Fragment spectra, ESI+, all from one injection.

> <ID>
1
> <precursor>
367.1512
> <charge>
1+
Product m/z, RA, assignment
70.0654, 670, C4H8N+
72.0811, 362, C4H10N+
84.0809, 999, C5H10N+
86.0966, 426, C5H12N+
110.0711, 521, 
114.0662, 343, 
116.0704, 298, C5H10NO2+
130.0862, 262, C6H12NO2+
156.0782, 305, 
188.0705, 165, C11H10NO2+
206.1037, 256, C8H16NO5+
252.0729, 316, C11H12N2O5+•
276.1438, 300, 
367.1509, 635, precursor
Likely formula C17H22N2O7 ([M+H]+, ion C17H23N2O7+). A better scan would help confirm this. (p = 0.78). Observed at 0.8 min.

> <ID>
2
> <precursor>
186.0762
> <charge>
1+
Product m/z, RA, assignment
55.9349, 173, 
69.0702, 524, C5H9+
84.0445, 125, C4H6NO+
84.0809, 127, C5H10N+
84.9598, 128, 
100.0393, 284, C4H6NO2+ loss of C4H6O2
105.9348, 122, 
126.0549, 279, C6H8NO2+ loss of C2H4O2
128.9505, 118, 
130.0995, 390, 
140.0705, 999, C7H10NO2+ loss of CH2O2
163.9403, 193, 
167.0452, 114, 
168.0655, 959, C8H10NO3+ loss of H2O
Likely formula C8H11NO4 ([M+H]+, ion C8H12NO4+). (p = 0.85). Observed at 0.7 min.

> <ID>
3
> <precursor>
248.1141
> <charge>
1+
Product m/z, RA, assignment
70.0655, 57, C4H8N+
84.0810, 14, C5H10N+
86.0966, 17, C5H12N+
112.0870, 36, 
124.0869, 10, 
132.1021, 6, 
201.1236, 6, 
202.0723, 6, C8H12NO5+ loss of C2H6O
215.0804, 35, C9H13NO5+•
217.0959, 30, 
218.1033, 18, C9H16NO5+ loss of CH2O
230.1037, 154, C10H16NO5+ loss of H2O
231.1068, 22, 
248.1142, 999, precursor
Best ion formula, uncertain: C10H18NO6+. A better scan would help confirm this. (p = 0.65). Observed at 0.9 min.
Structure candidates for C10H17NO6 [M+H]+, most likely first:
  O=C(O)C1CCCN1C1OCC(O)C(O)C1O (0.06)
  O=C(O)C1CCCN1C1OC(CO)C(O)C1O (in silico) (0.04)
  O=C(OC1C(CO)OC(O)C1O)C1CCCN1 (0.03)
  something else (0.87)

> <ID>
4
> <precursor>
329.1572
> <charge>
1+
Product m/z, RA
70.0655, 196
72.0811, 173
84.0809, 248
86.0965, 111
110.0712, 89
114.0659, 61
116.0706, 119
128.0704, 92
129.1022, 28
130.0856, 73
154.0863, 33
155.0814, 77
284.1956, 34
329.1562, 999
Small ions: 116.0706 C5H10NO2+, 86.0965 C5H12N+, 84.0809 C5H10N+, 72.0811 C4H10N+, 70.0655 C4H8N+. Often a marker: 86.0965 (leucine or isoleucine immonium), 84.0809 (lysine or pipecolate immonium), 70.0655 (proline immonium); isomers are possible. Observed at 0.9 min.

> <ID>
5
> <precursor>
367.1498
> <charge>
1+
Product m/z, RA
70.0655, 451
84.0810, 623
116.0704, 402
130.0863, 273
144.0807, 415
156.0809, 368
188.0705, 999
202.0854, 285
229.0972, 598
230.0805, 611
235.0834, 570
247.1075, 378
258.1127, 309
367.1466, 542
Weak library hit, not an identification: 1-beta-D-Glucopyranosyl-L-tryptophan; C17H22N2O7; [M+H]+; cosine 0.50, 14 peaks. Tentative formulas, best first: C17H23N2O7+, score 0.83. The first would be C17H22N2O7 as [M+H]+. Under C17H23N2O7+: peaks explained: 258.1127 C15H16NO3+, 247.1075 C13H15N2O3+, 230.0805 C13H12NO3+, 229.0972 C13H13N2O2+, 202.0854 C12H12NO2+, 188.0705 C11H10NO2+, 156.0809 C11H10N+, 144.0807 C10H10N+, 130.0863 C6H12NO2+, 116.0704 C5H10NO2+, 84.0810 C5H10N+, 70.0655 C4H8N+. Observed at 0.9 min.

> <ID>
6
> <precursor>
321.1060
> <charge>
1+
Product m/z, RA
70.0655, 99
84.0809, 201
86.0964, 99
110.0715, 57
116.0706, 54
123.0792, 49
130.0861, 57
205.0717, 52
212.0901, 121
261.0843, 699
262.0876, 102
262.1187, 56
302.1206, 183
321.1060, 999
Neutral losses: C2H4O2 to 261.0843. Small ions: 116.0706 C5H10NO2+, 86.0964 C5H12N+, 84.0809 C5H10N+, 70.0655 C4H8N+. Often a marker: 84.0809 (lysine or pipecolate immonium); isomers are possible. Observed at 0.7 min.

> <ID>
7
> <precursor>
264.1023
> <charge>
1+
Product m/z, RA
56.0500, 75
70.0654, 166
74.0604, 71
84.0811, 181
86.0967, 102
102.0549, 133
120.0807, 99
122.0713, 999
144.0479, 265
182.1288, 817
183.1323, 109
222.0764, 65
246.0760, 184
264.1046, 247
Small ions: 102.0549 C4H8NO2+, 86.0967 C5H12N+, 84.0811 C5H10N+, 74.0604 C3H8NO+, 70.0654 C4H8N+, 56.0500 C3H6N+. Often a marker: 84.0811 (lysine or pipecolate immonium), 70.0654 (proline immonium); isomers are possible. Observed at 0.9 min.

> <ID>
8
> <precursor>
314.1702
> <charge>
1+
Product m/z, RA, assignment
70.0655, 499, C4H8N+
72.0811, 274, C4H10N+
84.0809, 748, C5H10N+
86.0965, 280, C5H12N+
110.0712, 328, C5H8N3+
123.0439, 399, C7H7O2+
168.0770, 495, C7H10N3O2+
171.0765, 305, C7H11N2O3+
206.1172, 261, C12H16NO2+
214.0818, 336, C8H12N3O4+
268.0975, 267, 
268.1650, 632, C13H22N3O3+ loss of CH2O2
269.1474, 317, 
314.1698, 999, precursor
Best ion formula, uncertain: C14H24N3O5+. A better scan would help confirm this. (p = 0.73). Observed at 0.9 min.

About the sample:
Species: Mus musculus
Acquired on: Q Exactive
Preparation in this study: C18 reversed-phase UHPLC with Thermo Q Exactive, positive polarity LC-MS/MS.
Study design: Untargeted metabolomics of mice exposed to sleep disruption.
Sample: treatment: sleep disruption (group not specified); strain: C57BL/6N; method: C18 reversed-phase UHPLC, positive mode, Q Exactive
Title: ONR MouseStudy
